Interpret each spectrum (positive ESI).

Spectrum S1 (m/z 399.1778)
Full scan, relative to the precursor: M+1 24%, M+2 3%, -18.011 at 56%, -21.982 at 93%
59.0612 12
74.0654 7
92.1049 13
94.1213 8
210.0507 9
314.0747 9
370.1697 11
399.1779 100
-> The ion is C21H28NaO6+. This ion alone may not settle the call. Retention time: 3.8 min. CE 30.

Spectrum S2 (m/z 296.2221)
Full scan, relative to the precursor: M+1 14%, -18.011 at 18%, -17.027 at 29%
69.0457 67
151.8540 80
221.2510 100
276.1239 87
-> Best ion formula, uncertain: C17H30NO3+. Some main peaks are unassigned, so the spectrum may be mixed. Retention time: 3.8 min. CE 30.

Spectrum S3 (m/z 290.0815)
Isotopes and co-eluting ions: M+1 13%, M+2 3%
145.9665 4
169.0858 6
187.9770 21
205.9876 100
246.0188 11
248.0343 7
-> Formula candidates: C10H16N3O5S+ (87% of fragment height). Retention time: 3.9 min. CE 30.

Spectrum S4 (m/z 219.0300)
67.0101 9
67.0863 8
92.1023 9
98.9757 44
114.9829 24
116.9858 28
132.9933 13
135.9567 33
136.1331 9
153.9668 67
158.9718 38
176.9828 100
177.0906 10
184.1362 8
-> Likely inorganic or metal-containing ion. Estimated probability 0.80. The spectrum may be mixed. Retention time: 3.9 min. CE 30.

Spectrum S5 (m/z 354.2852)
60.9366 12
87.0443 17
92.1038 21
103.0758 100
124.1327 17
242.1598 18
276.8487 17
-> Best ion formula, uncertain: C17H40NO6+. Class: Organooxygen compounds. This scan alone may not settle the call. Estimated probability 0.69. Retention time: 3.8 min. CE 30.
Annotated peaks: m/z 103.0758 C5H11O2+; m/z 87.0443 C4H7O2+
Structure candidates for C17H36O6 [M+NH4]+, most likely first: 0.14 CCCCCCOCCOCCOCCOCCOCCOC; 0.86 other

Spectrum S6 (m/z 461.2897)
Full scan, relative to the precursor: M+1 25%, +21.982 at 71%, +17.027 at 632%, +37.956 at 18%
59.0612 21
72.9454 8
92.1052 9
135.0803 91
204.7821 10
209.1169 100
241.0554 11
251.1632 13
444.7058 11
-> Best ion formula, uncertain: C27H41O6+. This ion alone may not settle the call. Estimated probability 0.76. Retention time: 3.8 min. CE 30.
Annotated peaks: m/z 209.1169 C12H17O3+; m/z 135.0803 C9H11O+

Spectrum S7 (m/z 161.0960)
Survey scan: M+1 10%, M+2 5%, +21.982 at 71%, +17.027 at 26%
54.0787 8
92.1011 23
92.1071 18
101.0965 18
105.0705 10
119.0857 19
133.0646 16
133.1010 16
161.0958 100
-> The ion is C11H13O+. Retention time: 3.9 min. CE 30.

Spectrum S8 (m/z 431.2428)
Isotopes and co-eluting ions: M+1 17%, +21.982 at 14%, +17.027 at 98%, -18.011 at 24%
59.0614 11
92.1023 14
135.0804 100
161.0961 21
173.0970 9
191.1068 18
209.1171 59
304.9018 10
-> Ion C25H35O6+, likely [M+H]+ of C25H34O6; structure open. Class: Benzene and substituted derivatives. Estimated probability 0.76. Retention time: 3.9 min. CE 30.
Annotated peaks: m/z 209.1171 C12H17O3+; m/z 191.1068 C12H15O2+; m/z 173.0970 C12H13O+; m/z 161.0961 C11H13O+; m/z 135.0804 C9H11O+

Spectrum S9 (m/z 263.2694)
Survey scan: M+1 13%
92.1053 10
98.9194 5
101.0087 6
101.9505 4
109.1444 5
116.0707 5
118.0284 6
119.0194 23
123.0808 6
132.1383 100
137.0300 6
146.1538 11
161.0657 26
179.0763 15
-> Best ion formula, uncertain: C14H35N2O2+. Estimated probability 0.64. Retention time: 3.8 min. CE 30.
Annotated peaks: m/z 146.1538 C8H20NO+; m/z 132.1383 C7H18NO+

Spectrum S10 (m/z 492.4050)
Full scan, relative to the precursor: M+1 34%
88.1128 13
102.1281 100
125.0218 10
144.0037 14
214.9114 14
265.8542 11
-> Best ion formula, uncertain: C30H54NO4+. Estimated probability 0.51. Retention time: 3.8 min. CE 30.
Annotated peaks: m/z 102.1281 C6H16N+; m/z 88.1128 C5H14N+
Structure candidates for C30H50O4 [M+NH4]+, most likely first: 0.12 eichlerianic acid, C=C(C)C1CCC2(C)C(CCC3C(C4(C)CCC(C(C)(C)O)O4)CCC32C)C1(C)CCC(=O)O; 0.88 other

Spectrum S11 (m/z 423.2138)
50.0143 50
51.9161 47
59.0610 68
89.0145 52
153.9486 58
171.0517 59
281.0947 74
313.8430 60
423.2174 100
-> The ion is C24H32NaO5+. This ion alone may not settle the call. Some main peaks are unassigned, so the spectrum may be mixed. The spectrum may be mixed. Retention time: 3.8 min. CE 30.

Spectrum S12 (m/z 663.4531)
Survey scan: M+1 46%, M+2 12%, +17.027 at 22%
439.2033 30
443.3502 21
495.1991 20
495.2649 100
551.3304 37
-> The ion is C42H64O4P+. This scan alone may not settle the call. Retention time: 3.9 min. CE 30.

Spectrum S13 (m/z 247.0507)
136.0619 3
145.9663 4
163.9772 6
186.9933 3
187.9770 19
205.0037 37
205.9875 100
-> Likely inorganic or metal-containing ion. Estimated probability 0.80. Retention time: 3.8 min. CE 30.

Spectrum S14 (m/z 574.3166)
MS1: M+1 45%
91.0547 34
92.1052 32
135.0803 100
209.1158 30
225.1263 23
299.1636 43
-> Tentatively CC(C)(c1ccc(OCC(O)COCc2ccccc2)cc1)c1ccc(OCC(O)COCc2ccccc2)cc1 (C35H40O6, [M+NH4]+). This scan alone may not settle the call. Estimated probability 0.66. Retention time: 3.8 min. CE 30.
Annotated peaks: m/z 135.0803 C9H11O+; m/z 91.0547 C7H7+
Structure candidates for C35H40O6 [M+NH4]+, most likely first: 0.66 CC(C)(c1ccc(OCC(O)COCc2ccccc2)cc1)c1ccc(OCC(O)COCc2ccccc2)cc1; 0.34 other

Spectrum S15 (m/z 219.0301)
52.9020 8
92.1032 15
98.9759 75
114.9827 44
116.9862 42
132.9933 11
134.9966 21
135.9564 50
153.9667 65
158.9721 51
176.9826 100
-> Likely inorganic or metal-containing ion. Estimated probability 0.80. The spectrum may be mixed. Retention time: 3.8 min. CE 30.

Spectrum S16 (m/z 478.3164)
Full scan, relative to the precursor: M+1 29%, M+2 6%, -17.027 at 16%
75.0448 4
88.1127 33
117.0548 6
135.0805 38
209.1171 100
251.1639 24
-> Best ion formula, uncertain: C27H44NO6+. Class: Benzene and substituted derivatives. Estimated probability 0.81. Retention time: 3.7 min. CE 30.
Annotated peaks: m/z 251.1639 C15H23O3+; m/z 209.1171 C12H17O3+; m/z 135.0805 C9H11O+; m/z 117.0548 C5H9O3+; m/z 75.0448 C3H7O2+

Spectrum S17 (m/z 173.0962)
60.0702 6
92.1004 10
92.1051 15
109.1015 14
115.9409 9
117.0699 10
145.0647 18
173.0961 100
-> Best ion formula, uncertain: C12H13O+. This scan alone may not settle the call. The spectrum may be mixed. Retention time: 3.8 min. CE 30.

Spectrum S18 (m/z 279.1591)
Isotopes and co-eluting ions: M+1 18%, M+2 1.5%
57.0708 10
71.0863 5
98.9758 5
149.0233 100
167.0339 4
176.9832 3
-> Tentatively MEHP, CCCCC(CC)COC(=O)c1ccccc1C(=O)O (C16H22O4, [M+H]+). Class: Benzene and substituted derivatives. Estimated probability 0.55. Retention time: 3.9 min. CE 30.
Annotated peaks: m/z 149.0233 C8H5O3+; m/z 71.0863 C5H11+; m/z 57.0708 C4H9+
Structure candidates for C16H22O4 [M+H]+, most likely first: 0.55 MEHP, CCCCC(CC)COC(=O)c1ccccc1C(=O)O; 0.08 Dibutyl phthalate, CCCCOC(=O)c1ccccc1C(=O)OCCCC; 0.06 Octyl hydrogen phthalate, CCCCCCCCOC(=O)c1ccccc1C(=O)O; 0.04 Diisobutyl phthalate, CC(C)COC(=O)c1ccccc1C(=O)OCC(C)C; 0.27 other

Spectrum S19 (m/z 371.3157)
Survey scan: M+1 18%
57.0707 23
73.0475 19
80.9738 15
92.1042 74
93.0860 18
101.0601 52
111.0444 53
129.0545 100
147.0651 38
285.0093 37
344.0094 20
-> [M+H]+ of C22H42O4, probably Di(2-ethylhexyl) adipate, CCCCC(CC)COC(=O)CCCCC(=O)OCC(CC)CCCC. Class: Fatty Acyls. Estimated probability 0.71. Retention time: 3.8 min. CE 30.
Annotated peaks: m/z 147.0651 C6H11O4+; m/z 129.0545 C6H9O3+; m/z 111.0444 C6H7O2+; m/z 101.0601 C5H9O2+; m/z 57.0707 C4H9+ (piece *CCCC)
Structure candidates for C22H42O4 [M+H]+, most likely first: 0.71 Di(2-ethylhexyl) adipate, CCCCC(CC)COC(=O)CCCCC(=O)OCC(CC)CCCC; 0.07 Dioctyl adipate, CCCCCCCCOC(=O)CCCCC(=O)OCCCCCCCC; 0.22 other

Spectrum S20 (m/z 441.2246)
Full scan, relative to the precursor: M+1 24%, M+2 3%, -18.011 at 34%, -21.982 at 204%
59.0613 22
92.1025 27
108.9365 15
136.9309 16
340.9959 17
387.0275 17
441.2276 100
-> The ion is C24H34NaO6+. This ion alone may not settle the call. Some main peaks are unassigned, so the spectrum may be mixed. Retention time: 3.9 min. CE 30.

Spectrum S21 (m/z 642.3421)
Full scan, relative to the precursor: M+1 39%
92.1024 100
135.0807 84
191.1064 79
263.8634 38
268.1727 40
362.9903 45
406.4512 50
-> Best ion formula, uncertain: C39H48NO7+. Some main peaks are unassigned, so the spectrum may be mixed. Retention time: 3.9 min. CE 30.

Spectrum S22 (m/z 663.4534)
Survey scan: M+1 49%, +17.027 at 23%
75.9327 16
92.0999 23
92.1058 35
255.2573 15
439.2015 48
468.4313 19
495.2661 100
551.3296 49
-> Tentatively Tris(2,4-di-tert-butylphenyl)phosphate, CC(C)(C)c1ccc(OP(=O)(Oc2ccc(C(C)(C)C)cc2C(C)(C)C)Oc2ccc(C(C)(C)C)cc2C(C)(C)C)c(C(C)(C)C)c1 (C42H63O4P, [M+H]+). Retention time: 3.8 min. CE 30.

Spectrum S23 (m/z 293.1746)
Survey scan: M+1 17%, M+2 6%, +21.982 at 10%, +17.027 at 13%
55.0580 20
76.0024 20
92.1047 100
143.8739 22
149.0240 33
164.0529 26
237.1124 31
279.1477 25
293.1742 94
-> Best ion formula, uncertain: C17H25O4+. This scan alone may not settle the call. Some main peaks are unassigned, so the spectrum may be mixed. Retention time: 3.8 min. CE 30.

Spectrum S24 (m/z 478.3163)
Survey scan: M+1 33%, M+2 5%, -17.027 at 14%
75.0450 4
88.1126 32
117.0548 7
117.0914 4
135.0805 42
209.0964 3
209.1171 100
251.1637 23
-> Best ion formula, uncertain: C27H44NO6+. Class: Benzene and substituted derivatives. Estimated probability 0.81. Retention time: 3.9 min. CE 30.
Annotated peaks: m/z 209.1171 C12H17O3+; m/z 135.0805 C9H11O+; m/z 117.0914 C6H13O2+; m/z 117.0548 C5H9O3+

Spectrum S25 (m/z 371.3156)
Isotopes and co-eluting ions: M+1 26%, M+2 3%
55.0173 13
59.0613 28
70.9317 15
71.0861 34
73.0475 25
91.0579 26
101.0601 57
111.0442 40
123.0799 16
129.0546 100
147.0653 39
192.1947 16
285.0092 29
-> [M+H]+ of C22H42O4, probably Di(2-ethylhexyl) adipate, CCCCC(CC)COC(=O)CCCCC(=O)OCC(CC)CCCC. Class: Fatty Acyls. Estimated probability 0.84. Retention time: 3.9 min. CE 30.
Annotated peaks: m/z 147.0653 C6H11O4+; m/z 129.0546 C6H9O3+; m/z 123.0799 C8H11O+; m/z 111.0442 C6H7O2+; m/z 101.0601 C5H9O2+; m/z 71.0861 C5H11+; m/z 55.0173 C3H3O+
Structure candidates for C22H42O4 [M+H]+, most likely first: 0.84 Di(2-ethylhexyl) adipate, CCCCC(CC)COC(=O)CCCCC(=O)OCC(CC)CCCC; 0.16 other

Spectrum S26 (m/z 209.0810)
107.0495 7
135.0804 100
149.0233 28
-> Ion C11H13O4+, likely [M+H]+ of C11H12O4; structure open. Estimated probability 0.79. The spectrum may be mixed. Retention time: 3.8 min. CE 30.
Annotated peaks: m/z 149.0233 C8H5O3+ (C3H8O lost); m/z 135.0804 C9H11O+ (C2H2O3 lost); m/z 107.0495 C7H7O+

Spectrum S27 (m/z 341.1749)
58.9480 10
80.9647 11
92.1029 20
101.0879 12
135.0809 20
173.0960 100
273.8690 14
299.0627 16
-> [M+H]+ of C21H24O4, probably Bisphenol A diglycidyl ether, CC(C)(c1ccc(OCC2CO2)cc1)c1ccc(OCC2CO2)cc1. Estimated probability 0.82. The spectrum may be mixed. Retention time: 3.9 min. CE 30.
Annotated peaks: m/z 173.0960 C12H13O+; m/z 135.0809 C9H11O+
Structure candidates, most likely first: 0.82 Bisphenol A diglycidyl ether, CC(C)(c1ccc(OCC2CO2)cc1)c1ccc(OCC2CO2)cc1 as [M+H]+; 0.03 Bisphenol A (2,3-dihydroxypropyl) glycidyl ether, CC(C)(c1ccc(OCC(O)CO)cc1)c1ccc(OCC2CO2)cc1 as [M+H-H2O]+; 0.15 other

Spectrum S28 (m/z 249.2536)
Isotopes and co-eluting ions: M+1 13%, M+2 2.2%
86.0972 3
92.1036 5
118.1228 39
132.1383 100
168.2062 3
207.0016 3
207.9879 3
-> No annotation. Retention time: 3.9 min. CE 30.

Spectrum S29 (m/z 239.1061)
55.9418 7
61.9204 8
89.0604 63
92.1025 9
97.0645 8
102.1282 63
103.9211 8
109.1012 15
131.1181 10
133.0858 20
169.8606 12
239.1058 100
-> Best ion formula, uncertain: C8H19N2O4S+. The call may need more than this one scan. Estimated probability 0.74. The spectrum may be mixed. Retention time: 3.9 min. CE 30.
Annotated peaks: m/z 239.1058 C8H19N2O4S+ (precursor); m/z 133.0858 C6H13O3+; m/z 131.1181 C6H15N2O+; m/z 109.1012 C8H13+; m/z 102.1282 C6H16N+; m/z 97.0645 C6H9O+; m/z 89.0604 C4H9O2+
Structure candidates for C8H18N2O4S [M+H]+, most likely first: 0.35 4-(2-Hydroxyethyl)-1-piperazineethanesulfonic acid, O=S(=O)(O)CCN1CCN(CCO)CC1; 0.65 other

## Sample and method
Source: Homo sapiens
Mass spectrometer: Thermo Q Exactive Orbitrap
Extract: MeOH:MeCN:H2O (5:3:2)
Method: lipidomics, positive mode
Material: cultured CD34+-derived reticulocytes
Project: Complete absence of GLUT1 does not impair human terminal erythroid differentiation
